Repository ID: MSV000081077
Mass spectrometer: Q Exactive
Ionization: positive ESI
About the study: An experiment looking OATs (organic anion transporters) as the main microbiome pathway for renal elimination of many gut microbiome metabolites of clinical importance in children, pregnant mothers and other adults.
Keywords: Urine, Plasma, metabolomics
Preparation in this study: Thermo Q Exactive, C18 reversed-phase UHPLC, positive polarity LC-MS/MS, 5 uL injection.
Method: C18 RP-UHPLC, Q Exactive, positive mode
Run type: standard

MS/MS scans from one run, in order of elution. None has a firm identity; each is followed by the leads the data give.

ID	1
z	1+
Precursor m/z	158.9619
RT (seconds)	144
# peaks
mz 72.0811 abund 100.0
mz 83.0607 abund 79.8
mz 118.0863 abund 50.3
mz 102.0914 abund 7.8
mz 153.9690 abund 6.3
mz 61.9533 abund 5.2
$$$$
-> No formula scored well. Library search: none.

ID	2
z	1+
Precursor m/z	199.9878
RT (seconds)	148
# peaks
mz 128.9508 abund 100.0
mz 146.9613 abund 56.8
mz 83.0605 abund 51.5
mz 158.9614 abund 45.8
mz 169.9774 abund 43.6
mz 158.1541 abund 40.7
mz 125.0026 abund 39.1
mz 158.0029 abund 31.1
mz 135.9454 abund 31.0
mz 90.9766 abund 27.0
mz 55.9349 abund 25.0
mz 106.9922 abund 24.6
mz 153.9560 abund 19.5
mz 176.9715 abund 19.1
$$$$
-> Reads as inorganic or metal-containing ion. (p = 0.65)

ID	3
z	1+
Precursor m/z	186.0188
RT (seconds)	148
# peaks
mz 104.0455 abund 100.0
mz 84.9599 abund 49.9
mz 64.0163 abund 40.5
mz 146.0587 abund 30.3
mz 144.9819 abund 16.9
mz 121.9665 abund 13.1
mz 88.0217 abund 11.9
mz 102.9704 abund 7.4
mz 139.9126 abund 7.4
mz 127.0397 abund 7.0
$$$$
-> Tentative composition C10H4NO3+. Possibly formed in the source. Much of the strong signal is not assigned to this ion.

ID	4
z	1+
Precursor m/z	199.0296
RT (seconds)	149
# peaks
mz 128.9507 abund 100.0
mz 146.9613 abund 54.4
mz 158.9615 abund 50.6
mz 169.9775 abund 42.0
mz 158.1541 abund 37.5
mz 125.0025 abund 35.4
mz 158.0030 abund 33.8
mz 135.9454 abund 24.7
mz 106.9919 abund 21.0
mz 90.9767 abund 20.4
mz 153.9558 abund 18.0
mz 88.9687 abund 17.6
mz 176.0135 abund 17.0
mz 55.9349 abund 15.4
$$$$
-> Likely iron adduct ion: FeC7H13NO2+. (p = 0.97)

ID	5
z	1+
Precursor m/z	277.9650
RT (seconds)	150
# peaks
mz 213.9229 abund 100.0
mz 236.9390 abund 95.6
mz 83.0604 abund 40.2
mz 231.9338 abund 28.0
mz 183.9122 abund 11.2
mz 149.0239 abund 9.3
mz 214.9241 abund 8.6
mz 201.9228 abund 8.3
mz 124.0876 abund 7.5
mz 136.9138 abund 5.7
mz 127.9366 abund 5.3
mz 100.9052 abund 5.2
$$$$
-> Reads as inorganic or metal-containing ion. (p = 0.80)

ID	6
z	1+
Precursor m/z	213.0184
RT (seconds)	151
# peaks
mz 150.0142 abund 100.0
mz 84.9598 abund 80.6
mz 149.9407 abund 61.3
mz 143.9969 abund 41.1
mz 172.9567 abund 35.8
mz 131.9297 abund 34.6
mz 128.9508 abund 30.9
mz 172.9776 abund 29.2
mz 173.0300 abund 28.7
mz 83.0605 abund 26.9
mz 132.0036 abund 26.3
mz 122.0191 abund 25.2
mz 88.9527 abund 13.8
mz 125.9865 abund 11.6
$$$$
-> Reads as inorganic or metal-containing ion. This scan alone may not settle the call. (p = 0.78)

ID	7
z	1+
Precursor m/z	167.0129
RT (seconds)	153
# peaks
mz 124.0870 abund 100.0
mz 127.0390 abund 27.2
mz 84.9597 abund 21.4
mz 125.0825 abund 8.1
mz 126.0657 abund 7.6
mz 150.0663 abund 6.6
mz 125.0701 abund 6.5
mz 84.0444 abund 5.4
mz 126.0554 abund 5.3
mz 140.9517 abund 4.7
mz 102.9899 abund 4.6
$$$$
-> No formula scored well. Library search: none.

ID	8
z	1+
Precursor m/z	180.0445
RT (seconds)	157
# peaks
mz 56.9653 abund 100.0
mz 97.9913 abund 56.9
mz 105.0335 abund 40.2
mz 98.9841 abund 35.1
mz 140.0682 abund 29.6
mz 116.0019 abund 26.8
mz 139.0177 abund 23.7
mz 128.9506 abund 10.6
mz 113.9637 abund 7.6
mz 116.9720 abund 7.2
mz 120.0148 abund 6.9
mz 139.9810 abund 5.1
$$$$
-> Likely calcium adduct ion: CaC6H10N3O+. This scan alone may not settle the call. (p = 0.72)
